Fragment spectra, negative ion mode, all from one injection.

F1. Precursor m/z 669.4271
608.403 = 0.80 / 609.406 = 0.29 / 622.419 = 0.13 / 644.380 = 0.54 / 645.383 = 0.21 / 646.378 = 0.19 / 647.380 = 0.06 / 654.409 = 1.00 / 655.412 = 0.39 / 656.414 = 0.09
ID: Composition C33H58N5O9-; not identified further. The selected precursor is its M+1 isotope peak.

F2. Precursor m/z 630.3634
327.204 = 0.09 = C15H27N4O4- / 341.219 = 0.28 = C16H29N4O4- / 469.339 = 0.18 = C24H45N4O5- / 594.387 = 0.76 = C30H52N5O7- loss of HCl / 630.365 = 1.00 = C30H53ClN5O7- precursor
ID: Likely formula C30H53N5O7 ([M+Cl]-, ion C30H53ClN5O7-). Likely class: Peptidomimetics.
Chance of each structure for C30H53N5O7 [M+Cl]-: emericellamide C, CCCCCCCC1OC(=O)C(C)NC(=O)C(C)NC(=O)C(CC(C)C)NC(=O)C(C(C)C)NC(=O)CNC(=O)C1C 0.10; CCCCCCCC1OC(=O)C(CC(C)C)NC(=O)C(C(C)C)NC(=O)C(C)NC(=O)C(C)NC(=O)CNC(=O)C1C 0.09; emericellamide D, CCCCCCC(C)C1CC(=O)NCC(=O)NC(C(C)C)C(=O)NC(CC(C)C)C(=O)NC(C)C(=O)NC(C)C(=O)O1 0.07; CCCCC(C)C1CC(=O)NCC(=O)NC(C(C)C)C(=O)NC(CC(C)C)C(=O)NC(C)C(=O)NC(C(C)C)C(=O)O1 0.04; other 0.70

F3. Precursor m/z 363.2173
89.024 = 0.06 = C3H5O3- / 112.986 = 0.17 / 174.956 = 0.05 / 265.148 = 0.09 / 295.228 = 1.00 / 296.231 = 0.22 / 323.223 = 0.15 / 351.218 = 0.35 / 352.221 = 0.08 / 363.218 = 0.29 = C21H31O5- precursor
ID: Ion formula probably C21H31O5-.

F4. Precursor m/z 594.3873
88.040 = 0.35 = C3H6NO2- / 341.219 = 0.53 = C16H29N4O4- / 594.389 = 1.00 = C30H52N5O7- precursor
ID: Likely formula C30H53N5O7 ([M-H]-, ion C30H52N5O7-). A better scan would help confirm this.
Chance of each structure for C30H53N5O7 [M-H]-: CCCCCCC(C)C1OC(=O)CNC(=O)C(C)NC(=O)C(CC(C)C)NC(=O)C(C(C)C)NC(=O)CNC(=O)C1C 0.06; emericellamide D, CCCCCCC(C)C1CC(=O)NCC(=O)NC(C(C)C)C(=O)NC(CC(C)C)C(=O)NC(C)C(=O)NC(C)C(=O)O1 0.04; CCCCCCCCC1CC(=O)NCC(=O)NC(C(C)C)C(=O)NC(CC(C)C)C(=O)NC(C)C(=O)NC(C)C(=O)O1 (in silico) 0.03; other 0.87

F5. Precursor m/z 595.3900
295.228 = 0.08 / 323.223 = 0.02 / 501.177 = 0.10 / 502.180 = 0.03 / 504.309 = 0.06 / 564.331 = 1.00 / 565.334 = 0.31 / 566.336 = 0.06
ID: Composition C30H52N5O7-; not identified further. The selected precursor is its M+1 isotope peak.

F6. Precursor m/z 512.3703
295.228 = 1.00 = C18H31O3- / 296.231 = 0.20 / 297.234 = 0.02 / 323.223 = 0.23 = C19H31O4- / 324.226 = 0.05 / 512.370 = 0.12 = C27H50N3O6- precursor
ID: Likely formula C27H51N3O6 ([M-H]-, ion C27H50N3O6-). A better scan would help confirm this.

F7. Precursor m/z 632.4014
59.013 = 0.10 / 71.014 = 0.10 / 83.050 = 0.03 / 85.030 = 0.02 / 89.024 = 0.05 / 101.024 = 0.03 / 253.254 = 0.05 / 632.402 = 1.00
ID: Formula candidates: C32H58NO11-, score 0.86. If C32H58NO11-: peaks explained: 253.254 C17H33O-, 101.024 C4H5O3-, 89.024 C3H5O3-, 85.030 C4H5O2-, 83.050 C5H7O-, 71.014 C3H3O2-, 59.013 C2H3O2-.

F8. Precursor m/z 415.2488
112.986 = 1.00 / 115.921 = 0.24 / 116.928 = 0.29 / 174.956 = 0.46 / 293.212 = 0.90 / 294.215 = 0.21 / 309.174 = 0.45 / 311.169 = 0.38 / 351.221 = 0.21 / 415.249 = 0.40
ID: Composition C25H35O5-; not identified further. A better scan would help confirm this. Much of the strong signal is not assigned to this ion.

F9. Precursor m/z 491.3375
441.301 = 0.35 = C28H41O4- loss of CH6O2 / 459.312 = 1.00 = C28H43O5- loss of CH4O
ID: Composition C29H47O6-; not identified further.

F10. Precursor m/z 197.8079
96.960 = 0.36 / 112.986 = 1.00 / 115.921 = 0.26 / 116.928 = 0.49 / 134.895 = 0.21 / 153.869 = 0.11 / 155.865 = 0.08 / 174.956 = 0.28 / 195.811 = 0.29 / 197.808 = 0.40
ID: Likely inorganic or metal-containing ion.

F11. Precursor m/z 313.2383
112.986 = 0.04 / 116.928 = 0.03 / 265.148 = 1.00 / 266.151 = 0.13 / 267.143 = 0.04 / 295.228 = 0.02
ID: Ion formula probably C18H33O4-. Much of the strong signal is not assigned to this ion.

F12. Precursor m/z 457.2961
73.029 = 0.07 = C3H5O2- / 117.019 = 0.58 = C4H5O4- / 313.181 = 0.47 = C20H25O3- / 357.171 = 0.09 = C21H25O5- / 369.207 = 0.12 = C23H29O4- loss of C5H12O / 395.297 = 0.09 = C27H39O2- loss of CH2O3 / 397.183 = 0.08 / 413.198 = 0.11 / 413.312 = 0.07 / 457.297 = 1.00 = C28H41O5- precursor
ID: Likely formula C28H42O5 ([M-H]-, ion C28H41O5-).

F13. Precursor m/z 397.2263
79.957 = 0.16 / 96.960 = 1.00 = HO4S- / 397.228 = 0.81 = C18H37O7S- precursor
ID: [M-H]- of C18H38O7S; a weak lead is 2-[2-(2-dodecoxyethoxy)ethoxy]ethyl hydrogen sulfate, CCCCCCCCCCCCOCCOCCOCCOS(=O)(=O)O or something close to it. Likely class: Organic sulfuric acids and derivatives.
Chance of each structure for C18H38O7S [M-H]-: 2-[2-(2-dodecoxyethoxy)ethoxy]ethyl hydrogen sulfate, CCCCCCCCCCCCOCCOCCOCCOS(=O)(=O)O 0.59; other 0.41

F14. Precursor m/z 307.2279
261.223 = 0.02 = C18H29O- loss of CH2O2 / 289.217 = 0.10 = C19H29O2- loss of H2O / 307.228 = 1.00 = C19H31O3- precursor
ID: Composition C19H31O3-; not identified further.

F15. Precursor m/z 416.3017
86.025 = 0.04 = C3H4NO2- / 134.046 = 0.04 = C4H8NO4- / 253.254 = 0.27 = C17H33O- / 299.259 = 0.05 = C18H35O3- / 416.302 = 1.00 = C22H42NO6- precursor
ID: Ion formula probably C22H42NO6-.

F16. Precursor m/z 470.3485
253.254 = 0.28 = C17H33O- / 298.275 = 0.06 = C18H36NO2- / 426.359 = 0.31 = C25H48NO4- loss of CO2 / 470.349 = 1.00 = C26H48NO6- precursor
ID: Ion formula probably C26H48NO6-.

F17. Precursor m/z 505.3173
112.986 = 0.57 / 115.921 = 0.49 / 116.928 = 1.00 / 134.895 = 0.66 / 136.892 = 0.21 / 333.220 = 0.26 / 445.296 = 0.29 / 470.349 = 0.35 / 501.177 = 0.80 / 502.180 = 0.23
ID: Ion formula probably C29H45O7-. Another ion of the same compound would help confirm this. Much of the strong signal is not assigned to this ion.

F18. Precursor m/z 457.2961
427.285 = 0.19 = C27H39O4- loss of CH2O / 428.289 = 0.06 / 457.296 = 1.00 = C28H41O5- precursor
ID: Likely formula C28H42O5 ([M-H]-, ion C28H41O5-).

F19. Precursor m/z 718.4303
61.988 = 0.06 / 171.102 = 0.35 = C9H15O3- / 279.233 = 1.00 = C18H31O2- / 658.410 = 0.67 = C34H61NO9P- loss of C2H4O2 / 718.430 = 0.42 = C36H65NO11P- precursor
ID: Ion formula probably C36H65NO11P-.

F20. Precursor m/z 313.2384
285.244 = 0.11 = C17H33O3- loss of CO / 286.247 = 0.02 / 313.238 = 1.00 = C18H33O4- precursor
ID: Likely formula C18H34O4 ([M-H]-, ion C18H33O4-). A better scan would help confirm this.

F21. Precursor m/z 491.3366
427.322 = 0.40 = C28H43O3- loss of CH2O2 + H2O / 445.333 = 1.00 = C28H45O4- loss of CH2O2
ID: Ion formula probably C29H47O6-.

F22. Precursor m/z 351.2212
79.957 = 0.03 / 94.981 = 0.14 = CH3O3S- / 351.222 = 1.00 = C17H35O5S- precursor
ID: Likely formula C17H36O5S ([M-H]-, ion C17H35O5S-).
Chance of each structure for C17H36O5S [M-H]-: CCCCCCCCCCCCCCOCC(O)CS(=O)(=O)O (in silico) 0.08; CCCCCCCCCCCCCCC(O)C(O)CS(=O)(=O)O (in silico) 0.07; other 0.85

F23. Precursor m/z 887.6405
107.050 = 0.13 = C7H7O- / 325.290 = 0.22 = C24H37- / 399.327 = 1.00 = C27H43O2-
ID: Composition C56H87O8-; not identified further.

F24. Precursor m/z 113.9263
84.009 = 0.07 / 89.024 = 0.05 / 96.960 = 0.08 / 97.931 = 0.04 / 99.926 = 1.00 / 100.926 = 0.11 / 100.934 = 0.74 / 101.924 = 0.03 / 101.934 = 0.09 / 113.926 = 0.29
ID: Likely inorganic or metal-containing ion.

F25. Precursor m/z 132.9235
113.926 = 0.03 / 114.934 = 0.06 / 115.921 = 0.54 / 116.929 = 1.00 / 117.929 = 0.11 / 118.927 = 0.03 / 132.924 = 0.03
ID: Likely inorganic or metal-containing ion.

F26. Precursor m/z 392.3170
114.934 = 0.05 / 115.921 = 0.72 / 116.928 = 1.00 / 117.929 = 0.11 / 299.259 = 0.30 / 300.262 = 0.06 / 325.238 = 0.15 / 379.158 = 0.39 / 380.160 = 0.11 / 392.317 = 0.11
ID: Composition C24H42NO3-; not identified further. A better scan would help confirm this. Much of the strong signal is not assigned to this ion.

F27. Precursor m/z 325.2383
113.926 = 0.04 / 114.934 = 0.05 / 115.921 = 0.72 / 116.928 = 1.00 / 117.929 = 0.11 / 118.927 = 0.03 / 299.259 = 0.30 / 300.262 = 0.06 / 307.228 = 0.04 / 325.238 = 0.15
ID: Ion formula probably C19H33O4-. Much of the strong signal is not assigned to this ion.

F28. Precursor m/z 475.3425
59.014 = 1.00 = C2H3O2- / 205.160 = 0.19 = C14H21O- / 206.163 = 0.23 / 207.166 = 0.15 / 339.269 = 0.17 = C24H35O- / 443.317 = 0.99 = C28H43O4- loss of CH4O / 459.257 = 0.29 / 475.345 = 0.55 = C29H47O5- precursor
ID: Likely formula C29H48O5 ([M-H]-, ion C29H47O5-).

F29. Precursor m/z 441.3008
283.134 = 0.28 = C18H19O3- / 423.291 = 1.00 = C28H39O3- loss of H2O / 441.301 = 0.47 = C28H41O4- precursor
ID: Likely formula C28H42O4 ([M-H]-, ion C28H41O4-).

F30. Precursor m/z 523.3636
125.097 = 1.00 = C8H13O- / 187.098 = 0.30 = C9H15O4- / 279.233 = 0.51 = C18H31O2-
ID: Ion formula probably C30H51O7-.

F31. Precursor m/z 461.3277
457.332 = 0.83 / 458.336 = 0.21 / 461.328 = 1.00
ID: Ion formula probably C28H45O5-. A better scan would help confirm this. Much of the strong signal is not assigned to this ion.

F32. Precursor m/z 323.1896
96.960 = 0.08 = HO4S- / 279.269 = 0.04 / 323.190 = 1.00 = C15H31O5S- precursor
ID: Likely formula C15H32O5S ([M-H]-, ion C15H31O5S-). Likely class: Organic sulfuric acids and derivatives. A better scan would help confirm this.
Chance of each structure for C15H32O5S [M-H]-: 2-tridecoxyethyl hydrogen sulfate, CCCCCCCCCCCCCOCCOS(=O)(=O)O 0.44; other 0.56

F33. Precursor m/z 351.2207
79.957 = 0.10 / 96.960 = 1.00 = HO4S- / 122.976 = 0.04 = C2H3O4S- / 351.221 = 0.80 = C17H35O5S- precursor
ID: Ion formula probably C17H35O5S-. Another ion of the same compound would help confirm this.

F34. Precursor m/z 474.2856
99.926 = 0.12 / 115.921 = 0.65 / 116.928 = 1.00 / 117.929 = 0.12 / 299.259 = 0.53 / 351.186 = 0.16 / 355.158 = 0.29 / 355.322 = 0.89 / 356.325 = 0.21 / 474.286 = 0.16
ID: Composition C28H42O4P-; not identified further. The selected precursor is its M+1 isotope peak.
